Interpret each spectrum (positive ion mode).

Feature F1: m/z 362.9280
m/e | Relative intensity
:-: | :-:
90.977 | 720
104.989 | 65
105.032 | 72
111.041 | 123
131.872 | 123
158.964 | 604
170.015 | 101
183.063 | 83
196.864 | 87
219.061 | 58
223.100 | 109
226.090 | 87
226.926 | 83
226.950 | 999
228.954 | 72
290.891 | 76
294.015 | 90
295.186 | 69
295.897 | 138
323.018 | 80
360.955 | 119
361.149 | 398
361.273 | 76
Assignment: Likely inorganic or metal-containing ion. A better scan would help confirm this. Retention 558 s.

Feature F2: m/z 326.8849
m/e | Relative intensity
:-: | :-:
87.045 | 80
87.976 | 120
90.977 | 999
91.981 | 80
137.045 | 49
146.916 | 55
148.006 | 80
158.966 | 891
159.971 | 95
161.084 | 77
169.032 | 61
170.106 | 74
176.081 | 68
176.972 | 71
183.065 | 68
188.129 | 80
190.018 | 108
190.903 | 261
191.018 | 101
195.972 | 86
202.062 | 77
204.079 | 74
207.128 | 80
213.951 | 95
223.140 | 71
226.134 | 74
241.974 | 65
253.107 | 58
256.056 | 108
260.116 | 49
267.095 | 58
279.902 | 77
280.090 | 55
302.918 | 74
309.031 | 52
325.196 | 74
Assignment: Likely inorganic or metal-containing ion. A better scan would help confirm this. Retention 559 s.

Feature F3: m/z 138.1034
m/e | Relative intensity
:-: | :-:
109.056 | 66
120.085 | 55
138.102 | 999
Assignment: Ion formula probably C7H12N3+. A better scan would help confirm this. Retention 562 s.

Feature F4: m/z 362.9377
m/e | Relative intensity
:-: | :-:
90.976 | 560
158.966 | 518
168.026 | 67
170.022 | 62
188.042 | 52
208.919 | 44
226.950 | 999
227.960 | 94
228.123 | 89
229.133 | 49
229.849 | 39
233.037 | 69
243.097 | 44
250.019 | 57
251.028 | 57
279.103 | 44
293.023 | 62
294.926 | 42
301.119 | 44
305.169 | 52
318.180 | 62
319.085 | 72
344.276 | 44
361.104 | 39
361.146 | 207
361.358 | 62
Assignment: Likely inorganic or metal-containing ion. Retention 563 s.

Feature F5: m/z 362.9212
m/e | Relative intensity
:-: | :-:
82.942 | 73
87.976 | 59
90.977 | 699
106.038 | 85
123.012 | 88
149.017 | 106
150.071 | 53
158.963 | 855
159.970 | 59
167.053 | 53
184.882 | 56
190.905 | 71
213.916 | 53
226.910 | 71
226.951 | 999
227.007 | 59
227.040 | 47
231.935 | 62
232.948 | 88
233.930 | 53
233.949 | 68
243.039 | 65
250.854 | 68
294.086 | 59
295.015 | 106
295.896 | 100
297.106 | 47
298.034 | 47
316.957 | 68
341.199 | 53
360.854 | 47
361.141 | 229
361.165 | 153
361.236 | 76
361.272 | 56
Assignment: Likely inorganic or metal-containing ion. Retention 564 s.

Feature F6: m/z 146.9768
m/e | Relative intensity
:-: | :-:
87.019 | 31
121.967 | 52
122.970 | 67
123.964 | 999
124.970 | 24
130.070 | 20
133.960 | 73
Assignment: Likely inorganic or metal-containing ion. Retention 565 s.

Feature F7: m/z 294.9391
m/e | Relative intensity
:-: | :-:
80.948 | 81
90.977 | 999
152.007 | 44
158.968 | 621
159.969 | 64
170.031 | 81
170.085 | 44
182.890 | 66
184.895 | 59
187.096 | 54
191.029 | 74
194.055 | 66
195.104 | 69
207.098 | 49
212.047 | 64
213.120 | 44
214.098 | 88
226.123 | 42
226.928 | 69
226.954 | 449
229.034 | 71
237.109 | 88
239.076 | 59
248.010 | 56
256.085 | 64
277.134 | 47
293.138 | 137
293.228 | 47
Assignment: Likely inorganic or metal-containing ion. Retention 566 s.

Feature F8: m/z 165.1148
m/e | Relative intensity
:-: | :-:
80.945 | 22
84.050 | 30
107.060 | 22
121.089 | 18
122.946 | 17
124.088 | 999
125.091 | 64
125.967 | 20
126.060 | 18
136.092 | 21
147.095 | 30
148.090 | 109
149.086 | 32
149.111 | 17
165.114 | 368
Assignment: Candidate ion formulas, none certain: C8H13N4+ 0.59. Retention 568 s.

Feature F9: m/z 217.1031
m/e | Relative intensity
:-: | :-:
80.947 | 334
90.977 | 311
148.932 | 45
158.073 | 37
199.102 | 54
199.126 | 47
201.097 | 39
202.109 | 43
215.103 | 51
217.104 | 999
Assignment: Likely inorganic or metal-containing ion. Retention 568 s.

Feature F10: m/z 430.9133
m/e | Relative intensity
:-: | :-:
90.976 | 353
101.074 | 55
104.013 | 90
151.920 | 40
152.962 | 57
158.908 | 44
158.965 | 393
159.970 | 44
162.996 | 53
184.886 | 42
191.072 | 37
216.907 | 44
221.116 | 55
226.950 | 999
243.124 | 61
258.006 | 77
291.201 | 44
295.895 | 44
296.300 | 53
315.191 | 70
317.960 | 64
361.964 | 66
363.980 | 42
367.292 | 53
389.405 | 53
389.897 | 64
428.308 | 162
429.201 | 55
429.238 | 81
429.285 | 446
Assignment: Likely inorganic or metal-containing ion. Retention 569 s.

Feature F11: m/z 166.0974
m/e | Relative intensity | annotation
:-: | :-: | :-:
80.941 | 7 | 
81.041 | 11 | 
82.009 | 10 | 
83.061 | 14 | 
84.046 | 19 | 
85.041 | 9 | 
107.063 | 8 | 
108.048 | 12 | 
109.042 | 11 | 
123.089 | 14 | 
124.087 | 648 | C6H10N3+ (loss of C2H2O)
125.071 | 57 | C6H9N2O+ (loss of C2H3N)
135.093 | 9 | 
136.101 | 9 | 
137.109 | 13 | 
148.087 | 63 | C8H10N3+ (loss of H2O)
148.112 | 8 | 
149.088 | 22 | 
150.091 | 16 | 
151.015 | 16 | 
166.099 | 999 | C8H12N3O+ precursor
Assignment: Ion C8H12N3O+, likely [M+H]+ of C8H11N3O; structure open. A better scan would help confirm this. Retention 573 s.

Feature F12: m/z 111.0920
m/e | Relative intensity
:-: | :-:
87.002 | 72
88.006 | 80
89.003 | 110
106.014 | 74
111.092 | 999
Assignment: Ion formula probably C6H11N2+. Retention 579 s.

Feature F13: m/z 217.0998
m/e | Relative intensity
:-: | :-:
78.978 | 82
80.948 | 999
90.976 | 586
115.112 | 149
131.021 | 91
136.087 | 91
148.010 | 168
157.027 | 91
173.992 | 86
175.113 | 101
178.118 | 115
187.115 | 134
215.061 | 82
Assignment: Likely inorganic or metal-containing ion. A better scan would help confirm this. Retention 582 s.

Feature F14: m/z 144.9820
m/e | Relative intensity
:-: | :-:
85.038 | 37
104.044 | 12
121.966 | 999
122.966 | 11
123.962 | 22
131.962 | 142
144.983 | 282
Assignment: Likely inorganic or metal-containing ion. Retention 582 s.

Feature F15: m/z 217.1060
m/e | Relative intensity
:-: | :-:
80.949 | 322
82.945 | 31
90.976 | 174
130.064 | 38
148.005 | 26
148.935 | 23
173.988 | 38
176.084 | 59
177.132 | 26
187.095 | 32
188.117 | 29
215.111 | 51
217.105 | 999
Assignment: Likely inorganic or metal-containing ion. Retention 583 s.

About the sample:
MS platform: impact
Study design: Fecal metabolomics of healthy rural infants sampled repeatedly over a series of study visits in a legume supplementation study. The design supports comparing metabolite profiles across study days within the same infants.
Run type: blank
Method: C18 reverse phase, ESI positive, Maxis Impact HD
Title: Malawi Legume Study
